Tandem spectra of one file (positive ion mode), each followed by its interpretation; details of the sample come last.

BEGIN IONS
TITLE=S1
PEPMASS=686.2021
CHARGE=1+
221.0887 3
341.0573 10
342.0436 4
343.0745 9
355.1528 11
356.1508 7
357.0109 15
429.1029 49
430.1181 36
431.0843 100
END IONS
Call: Reads as siloxane background ion. This scan alone may not settle the call. Estimated probability 0.93. RT = 213 s

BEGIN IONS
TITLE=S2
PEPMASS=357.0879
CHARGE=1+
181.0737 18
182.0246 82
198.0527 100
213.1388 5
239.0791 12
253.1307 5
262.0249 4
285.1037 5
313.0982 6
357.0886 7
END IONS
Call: Likely Penicillin G, CC1(C)SC2C(NC(=O)Cc3ccccc3)C(=O)N2C1C(=O)O or a close isomer (C16H18N2O4S, [M+Na]+). Likely class: Peptidomimetics. Estimated probability 0.89. RT = 232 s.
Annotated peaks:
  181.0737 C10H10N2Na+
  198.0527 C10H9NNaO2+
  213.1388 C14H17N2+
  239.0791 C12H12N2NaO2+
  253.1307 C14H18N2NaO+
  285.1037 C14H18N2NaOS+ (loss of C2O3)
  313.0982 C15H18N2NaO2S+ (loss of CO2)
  357.0886 precursor
Ranked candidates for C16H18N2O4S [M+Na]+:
  Penicillin G, CC1(C)SC2C(NC(=O)Cc3ccccc3)C(=O)N2C1C(=O)O (89%)
  other (11%)

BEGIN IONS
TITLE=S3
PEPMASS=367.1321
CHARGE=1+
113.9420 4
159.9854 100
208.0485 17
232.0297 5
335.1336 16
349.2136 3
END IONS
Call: [M+H]+ of C17H22N2O5S; best candidate, uncertain: COC(=O)C(NC(=O)Cc1ccccc1)C1NC(C(=O)O)C(C)(C)S1. This scan alone may not settle the call. Estimated probability 0.67. RT = 231 s.
Annotated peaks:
  208.0485 C9H8N2O4+•
Ranked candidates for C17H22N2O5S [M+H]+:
  COC(=O)C(NC(=O)Cc1ccccc1)C1NC(C(=O)O)C(C)(C)S1 (67%)
  other (33%)

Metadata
Sample origin: Homo sapiens
Instrument: LTQ Orbitrap Velos
Time: 3 hours
Method: lipidomics, positive mode
Treatment: MERS-CoV expressing RFP infection
Material: Calu-3 2B4 cells
Study: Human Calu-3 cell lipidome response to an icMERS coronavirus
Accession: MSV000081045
